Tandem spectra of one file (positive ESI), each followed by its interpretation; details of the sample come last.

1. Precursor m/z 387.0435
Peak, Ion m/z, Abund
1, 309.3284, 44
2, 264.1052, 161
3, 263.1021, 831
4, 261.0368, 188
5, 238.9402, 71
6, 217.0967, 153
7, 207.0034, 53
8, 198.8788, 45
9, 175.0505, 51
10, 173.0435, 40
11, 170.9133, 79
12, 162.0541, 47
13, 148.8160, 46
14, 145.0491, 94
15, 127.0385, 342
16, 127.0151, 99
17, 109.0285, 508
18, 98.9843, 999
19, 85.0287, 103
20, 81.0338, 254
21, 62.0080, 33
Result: By mass alone: 109.0285 C6H5O2+, 85.0287 C4H5O2+, 81.0338 C5H5O+. It comes off at 140 s.

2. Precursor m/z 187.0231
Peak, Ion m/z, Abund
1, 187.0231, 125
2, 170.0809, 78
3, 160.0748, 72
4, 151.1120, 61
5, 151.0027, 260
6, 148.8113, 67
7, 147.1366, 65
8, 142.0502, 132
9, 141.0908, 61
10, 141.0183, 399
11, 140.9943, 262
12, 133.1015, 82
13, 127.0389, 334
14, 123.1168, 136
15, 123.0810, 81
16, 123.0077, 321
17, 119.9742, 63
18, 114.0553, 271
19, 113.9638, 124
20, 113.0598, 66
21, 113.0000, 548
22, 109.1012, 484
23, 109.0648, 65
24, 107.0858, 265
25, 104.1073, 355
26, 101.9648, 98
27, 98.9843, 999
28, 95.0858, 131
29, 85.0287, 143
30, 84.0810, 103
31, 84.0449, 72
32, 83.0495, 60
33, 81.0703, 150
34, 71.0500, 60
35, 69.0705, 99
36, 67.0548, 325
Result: Mass differences fit 2 H2O to 151.0027, CH2O2 to 141.0183, CH2O2 + H2O to 123.0077. By mass alone: 127.0389 C6H7O3+, 85.0287 C4H5O2+, 83.0495 C5H7O+. It comes off at 140 s.

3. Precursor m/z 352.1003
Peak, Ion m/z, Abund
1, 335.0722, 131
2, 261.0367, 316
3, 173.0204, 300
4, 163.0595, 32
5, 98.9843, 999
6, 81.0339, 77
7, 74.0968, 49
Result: Mass differences fit C3H9NO2 to 261.0367. By mass alone: 81.0339 C5H5O+. Candidate ion formulas, none certain: C9H23NO11P+ (score 0.44, explains 86%); C14H19NNaO8+ (score 0.15, explains 86%). It comes off at 137 s.

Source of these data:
The study covers: Bacteria, Fungi
Mass spectrometer: Q Exactive Plus
Study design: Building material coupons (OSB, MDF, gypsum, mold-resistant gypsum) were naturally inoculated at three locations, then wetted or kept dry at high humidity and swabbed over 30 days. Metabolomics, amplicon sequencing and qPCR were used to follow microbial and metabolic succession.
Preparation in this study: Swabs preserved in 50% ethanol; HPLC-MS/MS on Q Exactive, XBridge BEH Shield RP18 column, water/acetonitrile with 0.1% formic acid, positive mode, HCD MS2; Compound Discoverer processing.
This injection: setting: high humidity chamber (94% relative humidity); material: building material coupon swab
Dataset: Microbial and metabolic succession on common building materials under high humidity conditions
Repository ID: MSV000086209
